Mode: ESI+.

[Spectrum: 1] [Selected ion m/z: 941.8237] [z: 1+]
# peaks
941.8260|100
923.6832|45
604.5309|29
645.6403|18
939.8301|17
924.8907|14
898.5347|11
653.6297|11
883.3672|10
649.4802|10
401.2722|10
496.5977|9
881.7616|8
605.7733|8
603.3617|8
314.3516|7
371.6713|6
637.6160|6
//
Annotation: Tentative composition C59H109N2O6+. This ion alone may not settle the call. tR 27.7 min.

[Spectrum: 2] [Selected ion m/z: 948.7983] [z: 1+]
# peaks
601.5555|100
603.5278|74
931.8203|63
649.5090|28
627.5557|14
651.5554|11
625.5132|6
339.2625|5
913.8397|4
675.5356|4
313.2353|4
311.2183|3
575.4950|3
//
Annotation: Main product ions: 627.5557 C38H75O6+, 601.5555 C40H73O3+. Tentative composition C61H106NO6+. tR 27.3 min.

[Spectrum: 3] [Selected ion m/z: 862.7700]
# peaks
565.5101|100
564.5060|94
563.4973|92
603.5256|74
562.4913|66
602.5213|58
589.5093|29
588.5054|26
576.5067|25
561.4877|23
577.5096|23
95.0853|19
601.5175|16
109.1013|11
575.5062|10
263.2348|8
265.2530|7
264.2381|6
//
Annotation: Low-mass fragments fit 109.1013 C8H13+, 95.0853 C7H11+. No confident formula. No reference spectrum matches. tR 27.5 min.

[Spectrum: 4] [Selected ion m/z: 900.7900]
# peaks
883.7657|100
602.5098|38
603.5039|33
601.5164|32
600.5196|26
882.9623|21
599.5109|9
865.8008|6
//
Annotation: Neutral losses: NH3 to 883.7657. The ion is C57H104NO6+. What was isolated is the M+2 isotope of that ion. tR 27.3 min.

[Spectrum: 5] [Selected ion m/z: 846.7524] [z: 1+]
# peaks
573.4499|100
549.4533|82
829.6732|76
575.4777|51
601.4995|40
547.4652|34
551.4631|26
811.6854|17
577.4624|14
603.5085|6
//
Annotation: Tentative composition C53H100NO6+. Much of the strong signal is not assigned to this ion. tR 27.3 min.

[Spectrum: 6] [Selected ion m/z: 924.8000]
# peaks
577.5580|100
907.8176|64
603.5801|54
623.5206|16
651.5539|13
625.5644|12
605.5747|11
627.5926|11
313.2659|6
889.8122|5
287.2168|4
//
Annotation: Tentative composition C59H106NO6+. This scan alone may not settle the call. (p = 0.77). tR 27.8 min.

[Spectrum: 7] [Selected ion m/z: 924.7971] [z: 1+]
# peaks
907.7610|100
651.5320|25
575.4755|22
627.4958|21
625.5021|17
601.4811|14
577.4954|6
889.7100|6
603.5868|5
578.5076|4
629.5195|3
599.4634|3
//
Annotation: Fragments: 651.5320 C43H71O4+, 627.4958 C40H67O5+. The ion is C59H106NO6+. tR 27.5 min.

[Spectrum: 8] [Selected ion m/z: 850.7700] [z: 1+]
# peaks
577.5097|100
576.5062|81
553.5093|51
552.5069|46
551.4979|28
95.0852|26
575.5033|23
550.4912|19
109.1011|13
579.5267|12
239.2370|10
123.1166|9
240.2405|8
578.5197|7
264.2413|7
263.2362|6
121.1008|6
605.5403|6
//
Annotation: Tentative composition C53H102NO6+. What was isolated is the M+2 isotope of that ion. tR 27.7 min.

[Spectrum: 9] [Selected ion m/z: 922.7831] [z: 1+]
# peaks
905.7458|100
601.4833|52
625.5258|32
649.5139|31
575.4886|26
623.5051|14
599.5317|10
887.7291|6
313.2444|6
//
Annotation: Fragments: 623.5051 C41H67O4+, 601.4833 C38H65O5+. The ion is C59H104NO6+. tR 27.1 min.

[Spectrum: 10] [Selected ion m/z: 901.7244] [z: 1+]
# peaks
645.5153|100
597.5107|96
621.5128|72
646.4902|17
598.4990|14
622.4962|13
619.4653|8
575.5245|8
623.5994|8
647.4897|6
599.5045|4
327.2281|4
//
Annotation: The ion is C57H98NaO6+. This scan alone may not settle the call. tR 27.1 min.

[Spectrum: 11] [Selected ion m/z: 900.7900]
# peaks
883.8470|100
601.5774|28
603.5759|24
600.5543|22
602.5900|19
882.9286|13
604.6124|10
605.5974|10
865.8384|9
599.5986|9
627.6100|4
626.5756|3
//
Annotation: Tentative composition C57H104NO6+. What was isolated is the M+2 isotope of that ion. tR 27.4 min.

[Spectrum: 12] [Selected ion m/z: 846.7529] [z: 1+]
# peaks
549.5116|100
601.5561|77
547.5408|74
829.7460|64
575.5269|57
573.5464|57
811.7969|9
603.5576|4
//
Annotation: Main product ions: 601.5561 C40H73O3+, 573.5464 C35H73O5+. Tentative composition C53H100NO6+. (p = 0.64). tR 27.2 min.

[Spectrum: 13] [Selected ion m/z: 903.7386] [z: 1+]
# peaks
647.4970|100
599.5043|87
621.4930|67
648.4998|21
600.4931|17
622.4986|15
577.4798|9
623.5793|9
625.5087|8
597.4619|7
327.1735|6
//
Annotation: The ion is C57H100NaO6+. This scan alone may not settle the call. tR 27.6 min.

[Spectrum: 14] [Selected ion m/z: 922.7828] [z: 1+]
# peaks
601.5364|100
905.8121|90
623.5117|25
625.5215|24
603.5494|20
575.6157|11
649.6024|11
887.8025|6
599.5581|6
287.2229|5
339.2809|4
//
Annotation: Fragment formulas: 603.5494 C43H71O+, 599.5581 C37H75O5+. The ion is C59H104NO6+. tR 27.2 min.

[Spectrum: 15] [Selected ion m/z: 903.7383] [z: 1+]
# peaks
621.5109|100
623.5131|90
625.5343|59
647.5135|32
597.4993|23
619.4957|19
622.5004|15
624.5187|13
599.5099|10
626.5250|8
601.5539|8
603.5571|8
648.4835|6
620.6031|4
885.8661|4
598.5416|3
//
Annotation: Ion C57H100NaO6+, likely [M+Na]+ of C57H100O6; structure open. Likely class: Glycerolipids. This scan alone may not settle the call. (p = 0.90). tR 27.4 min.

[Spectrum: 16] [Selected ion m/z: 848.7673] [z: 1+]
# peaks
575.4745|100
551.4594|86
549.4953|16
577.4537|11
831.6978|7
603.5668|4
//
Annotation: Tentative composition C53H102NO6+. Much of the strong signal is not assigned to this ion. tR 27.8 min.

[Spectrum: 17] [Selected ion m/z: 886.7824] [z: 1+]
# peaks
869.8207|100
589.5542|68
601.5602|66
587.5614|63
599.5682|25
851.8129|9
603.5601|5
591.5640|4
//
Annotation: Fragment formulas: 589.5542 C39H73O3+, 587.5614 C36H75O5+. Tentative composition C56H104NO6+. tR 27.5 min.

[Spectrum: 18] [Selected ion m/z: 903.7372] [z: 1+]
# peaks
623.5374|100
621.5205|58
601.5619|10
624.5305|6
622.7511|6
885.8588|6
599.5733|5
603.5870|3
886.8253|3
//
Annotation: Ion C57H100NaO6+, likely [M+Na]+ of C57H100O6; structure open. Likely class: Glycerolipids. This scan alone may not settle the call. (p = 0.92). tR 27.3 min.

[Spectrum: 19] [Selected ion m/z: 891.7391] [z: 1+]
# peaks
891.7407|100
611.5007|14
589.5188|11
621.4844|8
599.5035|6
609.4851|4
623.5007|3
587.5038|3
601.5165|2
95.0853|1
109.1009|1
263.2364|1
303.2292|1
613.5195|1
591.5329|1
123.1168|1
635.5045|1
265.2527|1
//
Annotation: Fragment formulas: 621.4844 C39H66NaO4+, 589.5188 C38H69O4+. Tentative composition C56H100NaO6+. tR 27.5 min.

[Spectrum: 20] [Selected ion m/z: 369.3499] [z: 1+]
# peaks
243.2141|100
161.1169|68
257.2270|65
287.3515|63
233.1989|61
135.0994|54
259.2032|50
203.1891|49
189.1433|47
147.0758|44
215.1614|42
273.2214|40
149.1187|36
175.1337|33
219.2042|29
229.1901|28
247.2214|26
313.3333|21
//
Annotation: Tentative composition C27H45+. This scan alone may not settle the call. Much of the strong signal is not assigned to this ion. tR 27.6 min.

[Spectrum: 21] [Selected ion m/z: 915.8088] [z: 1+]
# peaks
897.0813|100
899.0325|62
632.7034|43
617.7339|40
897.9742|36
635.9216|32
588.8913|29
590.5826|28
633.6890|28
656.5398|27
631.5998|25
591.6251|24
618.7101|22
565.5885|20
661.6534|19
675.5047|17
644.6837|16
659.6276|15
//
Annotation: Tentative composition C57H107N2O6+. This ion alone may not settle the call. tR 27.7 min.

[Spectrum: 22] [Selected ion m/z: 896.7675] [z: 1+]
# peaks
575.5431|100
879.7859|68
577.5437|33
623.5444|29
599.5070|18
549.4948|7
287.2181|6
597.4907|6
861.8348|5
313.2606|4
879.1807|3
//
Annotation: Tentative composition C57H102NO6+. (p = 0.70). tR 27.2 min.

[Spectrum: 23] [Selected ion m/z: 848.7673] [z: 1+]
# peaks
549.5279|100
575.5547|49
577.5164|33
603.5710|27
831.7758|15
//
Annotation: Assigned ions: 603.5710 C40H75O3+, 577.5164 C37H69O4+. The ion is C53H102NO6+. tR 27.6 min.

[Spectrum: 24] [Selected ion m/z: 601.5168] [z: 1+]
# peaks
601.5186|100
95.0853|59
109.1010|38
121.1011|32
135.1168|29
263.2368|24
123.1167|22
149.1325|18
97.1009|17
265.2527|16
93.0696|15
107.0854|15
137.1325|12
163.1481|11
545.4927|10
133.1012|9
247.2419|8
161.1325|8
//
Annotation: Fragment formulas: 263.2368 C18H31O+, 135.1168 C10H15+, 123.1167 C9H15+, 121.1011 C9H13+, 109.1010 C8H13+, 95.0853 C7H11+. Tentative composition C39H69O4+. (p = 0.85). tR 27.7 min.

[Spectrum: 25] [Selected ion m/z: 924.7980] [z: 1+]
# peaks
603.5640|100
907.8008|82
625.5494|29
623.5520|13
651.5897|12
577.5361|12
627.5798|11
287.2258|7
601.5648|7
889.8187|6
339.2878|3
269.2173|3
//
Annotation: Peaks explained: 651.5897 C41H79O5+, 577.5361 C41H69O+. Tentative composition C59H106NO6+. tR 27.6 min.

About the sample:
Species: Homo sapiens
Acquired on: LTQ Velos ETD
Preparation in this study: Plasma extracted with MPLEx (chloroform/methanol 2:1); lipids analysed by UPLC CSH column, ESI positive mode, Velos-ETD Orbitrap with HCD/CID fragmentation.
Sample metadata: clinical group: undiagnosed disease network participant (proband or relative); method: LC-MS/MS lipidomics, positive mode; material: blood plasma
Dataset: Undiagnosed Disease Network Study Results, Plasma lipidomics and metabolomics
